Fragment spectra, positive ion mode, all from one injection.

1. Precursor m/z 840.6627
intense, >50% at m/z 678.603 [C42H80NO5+].
moderate, 15-50% at m/z 679.605.
faint, <15% at m/z 411.363 [C29H47O+], 412.365, 660.593 [C42H78NO4+], 680.609, 840.657 [C48H90NO10+ (precursor)].
Interpretation: Tentatively the lipid HexCer 42:3;O4 (C48H89NO10, [M+H]+). A better scan would help confirm this. Estimated probability 0.62. Eluted at 16.5 min.

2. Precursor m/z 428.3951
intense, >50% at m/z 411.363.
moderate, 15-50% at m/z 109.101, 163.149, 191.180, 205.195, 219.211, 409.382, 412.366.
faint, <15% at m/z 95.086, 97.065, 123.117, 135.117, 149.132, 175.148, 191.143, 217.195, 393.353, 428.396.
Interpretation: C30H51O+; most likely C30H50O as [M+H]+. No structure assigned. What was isolated is the M+1 isotope of that ion. Estimated probability 0.76. Eluted at 16.5 min.

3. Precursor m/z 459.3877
intense, >50% at m/z 149.097 [C10H13O+].
moderate, 15-50% at m/z 107.049 [C7H7O+].
faint, <15% at m/z 150.100, 441.371 [C30H49O2+ (loss of H2O)].
Interpretation: Ion formula probably C30H51O3+. A better scan would help confirm this. Estimated probability 0.57. Eluted at 16.5 min.

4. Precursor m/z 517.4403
intense, >50% at m/z 88.077 [C4H10NO+], 149.096 [C10H13O+], 149.130, 483.489, 501.508.
moderate, 15-50% at m/z 79.036, 79.057, 95.087 [C7H11+], 102.101, 107.047 [C7H7O+], 109.098, 123.116 [C9H15+], 133.087, 175.150, 458.386, 485.508, 502.500, 503.421 [C31H55N2O3+ (loss of CH2)].
Interpretation: Ion formula probably C32H57N2O3+. This ion alone may not settle the call. Estimated probability 0.73. Eluted at 16.5 min.

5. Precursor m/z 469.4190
intense, >50% at m/z 411.362 [C29H47O+ (loss of C2H6N2)].
moderate, 15-50% at m/z 412.363.
faint, <15% at m/z 83.086 [C6H11+], 411.423, 427.396 [C30H51O+ (loss of CH2N2)], 433.296.
Interpretation: Ion formula probably C31H53N2O+. This ion alone may not settle the call. Estimated probability 0.65. Eluted at 16.6 min.

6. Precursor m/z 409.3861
intense, >50% at m/z 409.384 [C30H49+ (precursor)].
moderate, 15-50% at m/z 95.085 [C7H11+], 109.101 [C8H13+], 121.102, 123.117 [C9H15+], 135.117 [C10H15+], 137.134 [C10H17+], 149.132, 163.148 [C12H19+], 177.164 [C13H21+], 189.163 [C14H21+], 191.180 [C14H23+], 203.180 [C15H23+], 205.196 [C15H25+], 217.194 [C16H25+], 219.211 [C16H27+].
faint, <15% at m/z 97.065, 259.243 [C19H31+].
Interpretation: Ion formula C30H49+; adduct and structure open. A better scan would help confirm this. Estimated probability 0.96. Eluted at 16.7 min.

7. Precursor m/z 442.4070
intense, >50% at m/z 177.164 [C13H21+], 407.366 [C30H47+ (loss of H2O + NH3)], 409.381, 425.377 [C30H49O+ (loss of NH3)].
moderate, 15-50% at m/z 109.101 [C8H13+], 149.132, 189.163 [C14H21+], 191.180 [C14H23+], 203.180 [C15H23+], 408.367, 426.380, 427.392, 440.445.
faint, <15% at m/z 95.087 [C7H11+], 135.117 [C10H15+], 137.132 [C10H17+], 217.196 [C16H25+], 231.209 [C17H27+].
Interpretation: Ion formula probably C30H52NO+. This ion alone may not settle the call. Estimated probability 0.67. Eluted at 16.7 min.

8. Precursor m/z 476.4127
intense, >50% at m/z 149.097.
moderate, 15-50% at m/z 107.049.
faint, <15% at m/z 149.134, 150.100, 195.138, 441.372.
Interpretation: Formula candidates: C30H54NO3+ (score 0.48, explains 74%). Eluted at 16.7 min.

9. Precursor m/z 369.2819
intense, >50% at m/z 149.096 [C10H13O+], 203.179 [C15H23+].
moderate, 15-50% at m/z 105.070 [C8H9+], 107.049 [C7H7O+], 107.086 [C8H11+], 109.100 [C8H13+], 119.085 [C9H11+], 145.101 [C11H13+], 147.120, 151.111 [C10H15O+], 161.136, 201.165 [C15H21+], 204.180.
faint, <15% at m/z 93.070 [C7H9+], 123.118 [C9H15+], 133.102 [C10H13+], 167.109, 268.264.
Interpretation: Ion formula probably C25H37O2+. Estimated probability 0.81. Eluted at 16.7 min.

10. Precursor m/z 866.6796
intense, >50% at m/z 704.619 [C44H82NO5+].
moderate, 15-50% at m/z 705.622.
faint, <15% at m/z 686.605 [C44H80NO4+], 706.625, 866.669 [C50H92NO10+ (precursor)].
Interpretation: Ion formula probably C50H92NO10+. Estimated probability 0.50. Eluted at 16.8 min.

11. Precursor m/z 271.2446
intense, >50% at m/z 271.243 [C20H31+ (precursor)].
moderate, 15-50% at m/z 109.103 [C8H13+], 121.101, 163.148 [C12H19+], 195.135, 215.180 [C16H23+ (loss of C4H8)].
faint, <15% at m/z 81.070 [C6H9+], 90.056, 97.103 [C7H13+], 110.106, 119.084 [C9H11+], 135.117 [C10H15+], 147.116 [C11H15+], 149.131, 159.117 [C12H15+], 161.132 [C12H17+], 201.163 [C15H21+ (loss of C5H10)], 255.164.
Interpretation: Ion formula probably C20H31+. Estimated probability 0.80. Eluted at 16.9 min.

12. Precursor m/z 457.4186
intense, >50% at m/z 149.097 [C10H13O+].
moderate, 15-50% at m/z 107.052, 109.101 [C8H13+], 121.101, 137.135, 149.132, 161.060, 163.148 [C12H19+], 167.106, 175.151, 177.164 [C13H21+], 179.072, 191.182, 203.178 [C15H23+], 217.194 [C16H25+], 273.262, 423.395, 441.404.
Interpretation: Ion formula probably C30H53N2O+. This ion alone may not settle the call. Estimated probability 0.58. Eluted at 16.9 min.

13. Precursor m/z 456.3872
intense, >50% at m/z 121.102, 149.132, 167.107 [C10H15O2+], 273.258 [C20H33+].
moderate, 15-50% at m/z 81.071 [C6H9+], 95.086 [C7H11+], 109.101 [C8H13+], 123.117 [C9H15+], 135.116 [C10H15+], 149.096 [C10H13O+], 161.134, 163.148 [C12H19+], 177.163 [C13H21+], 189.163 [C14H21+], 191.181 [C14H23+], 203.180 [C15H23+], 217.196 [C16H25+], 423.399.
Interpretation: C30H50NO2+; most likely C30H46O2 as [M+NH4]+. No structure assigned. Estimated probability 0.80. Eluted at 17.0 min.

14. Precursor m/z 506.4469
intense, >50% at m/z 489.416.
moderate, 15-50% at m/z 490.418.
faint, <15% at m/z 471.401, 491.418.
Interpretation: Mass differences fit NH3 to 489.416. Formula candidates: C28H60NO6+ (score 0.17, explains 83%). Eluted at 17.0 min.

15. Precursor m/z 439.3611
intense, >50% at m/z 95.086 [C7H11+], 121.102, 123.117 [C9H15+], 137.134 [C10H17+], 149.133, 177.162 [C13H21+], 191.181 [C14H23+], 273.258 [C20H33+], 439.356 [C30H47O2+ (precursor)].
moderate, 15-50% at m/z 81.071 [C6H9+], 119.085 [C9H11+], 133.101 [C10H13+], 147.121, 167.110, 175.149 [C13H19+], 203.180 [C15H23+], 217.195 [C16H25+], 271.245 [C20H31+].
Interpretation: Ion formula probably C30H47O2+. Estimated probability 0.80. Eluted at 17.0 min.

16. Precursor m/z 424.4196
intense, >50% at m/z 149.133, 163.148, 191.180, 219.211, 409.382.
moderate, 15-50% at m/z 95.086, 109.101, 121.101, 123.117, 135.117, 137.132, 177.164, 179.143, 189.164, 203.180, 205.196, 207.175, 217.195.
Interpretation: Fragments with one fitting formula: 163.148 C12H19+, 135.117 C10H15+, 123.117 C9H15+, 109.101 C8H13+, 95.086 C7H11+. Eluted at 17.1 min.

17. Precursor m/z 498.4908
intense, >50% at m/z 463.450 [C31H59O2+ (loss of H2O + NH3)], 481.461 [C31H61O3+ (loss of NH3)].
moderate, 15-50% at m/z 464.454.
faint, <15% at m/z 465.454, 482.463.
Interpretation: Tentatively 16-oxohentriacontanoic acid, CCCCCCCCCCCCCCCC(=O)CCCCCCCCCCCCCCC(=O)O or a related isomer (C31H60O3, [M+NH4]+). Likely class: Fatty Acyls. Estimated probability 0.52. Eluted at 17.1 min.

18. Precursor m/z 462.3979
intense, >50% at m/z 165.055 [C9H9O3+].
moderate, 15-50% at m/z 147.044 [C9H7O2+], 445.368 [C29H49O3+ (loss of NH3)].
faint, <15% at m/z 148.048, 151.112 [C10H15O+], 166.058, 446.370.
Interpretation: Ion formula probably C29H52NO3+. A better scan would help confirm this. Estimated probability 0.71. Eluted at 17.2 min.

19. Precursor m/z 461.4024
intense, >50% at m/z 151.112 [C10H15O+].
moderate, 15-50% at m/z 165.055 [C9H9O3+], 461.396 [C30H53O3+ (precursor)].
faint, <15% at m/z 85.066 [C5H9O+], 95.050 [C6H7O+], 95.086 [C7H11+], 109.101 [C8H13+], 123.116 [C9H15+], 137.132 [C10H17+], 147.043 [C9H7O2+], 149.095 [C10H13O+], 149.133, 152.115, 163.148 [C12H19+], 169.122 [C10H17O2+], 189.088, 443.421, 445.366 [C29H49O3+ (loss of CH4)].
Interpretation: Ion formula probably C30H53O3+. Estimated probability 0.81. Eluted at 17.2 min.

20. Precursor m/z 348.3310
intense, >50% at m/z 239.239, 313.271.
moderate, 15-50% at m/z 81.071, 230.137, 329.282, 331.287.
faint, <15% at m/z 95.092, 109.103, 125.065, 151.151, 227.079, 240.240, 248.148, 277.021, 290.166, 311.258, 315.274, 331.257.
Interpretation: Fragments with one fitting formula: 81.071 C6H9+. Eluted at 17.2 min.

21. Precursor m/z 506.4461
intense, >50% at m/z 489.414 [C28H57O6+ (loss of NH3)].
moderate, 15-50% at m/z 490.414 [C27H56NO6+ (loss of CH4)].
faint, <15% at m/z 471.401 [C28H55O5+ (loss of H2O + NH3)], 491.414.
Interpretation: Ion formula probably C28H60NO6+. This ion alone may not settle the call. Estimated probability 0.59. Eluted at 17.4 min.

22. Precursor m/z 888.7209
intense, >50% at m/z 708.648 [C44H86NO5+].
moderate, 15-50% at m/z 413.377 [C29H49O+], 709.652, 870.701 [C50H96NO10+ (loss of H2O)].
faint, <15% at m/z 414.376 [C28H48NO+], 690.636 [C44H84NO4+], 691.641, 710.653, 871.699.
Interpretation: Tentatively the lipid HexCer 44:1;O5 (C50H97NO11, [M+H]+). A better scan would help confirm this. Estimated probability 0.63. Eluted at 17.6 min.

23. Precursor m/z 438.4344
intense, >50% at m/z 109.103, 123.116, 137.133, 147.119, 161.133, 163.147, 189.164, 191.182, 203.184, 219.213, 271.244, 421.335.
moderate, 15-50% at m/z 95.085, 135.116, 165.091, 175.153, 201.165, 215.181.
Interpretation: Fragments with one fitting formula: 137.133 C10H17+. Eluted at 17.7 min.

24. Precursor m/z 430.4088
intense, >50% at m/z 413.378 [C29H49O+ (loss of NH3)].
moderate, 15-50% at m/z 414.382.
faint, <15% at m/z 95.086 [C7H11+], 97.065 [C6H9O+], 123.118 [C9H15+], 137.132 [C10H17+], 151.149 [C11H19+], 175.149 [C13H19+], 191.144 [C13H19O+], 207.210 [C15H27+], 221.227 [C16H29+], 395.366 [C29H47+ (loss of H2O + NH3)], 396.372, 415.382.
Interpretation: Ion formula C29H52NO+; adduct and structure open. A better scan would help confirm this. Estimated probability 0.91. Eluted at 17.8 min.

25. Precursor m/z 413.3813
intense, >50% at m/z 413.378 [C29H49O+ (precursor)].
moderate, 15-50% at m/z 271.242 [C20H31+].
faint, <15% at m/z 95.086 [C7H11+], 97.065 [C6H9O+], 109.064 [C7H9O+], 121.101, 123.079 [C8H11O+], 133.100 [C10H13+], 147.119, 149.133, 161.134 [C12H17+], 163.149 [C12H19+], 175.149 [C13H19+], 189.164 [C14H21+], 201.162 [C15H21+], 272.245, 395.369 [C29H47+ (loss of H2O)], 411.355.
Interpretation: Ion formula C29H49O+; adduct and structure open. A better scan would help confirm this. Estimated probability 0.93. Eluted at 17.8 min.

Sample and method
Source given for the study: eudicotyledons
Instrument: Maxis II q-TOF
Study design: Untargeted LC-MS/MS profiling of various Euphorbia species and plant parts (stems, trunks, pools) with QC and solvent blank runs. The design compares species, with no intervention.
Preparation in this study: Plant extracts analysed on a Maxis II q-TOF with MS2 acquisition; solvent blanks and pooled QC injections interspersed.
Material: stem
Data set: Various plant parts
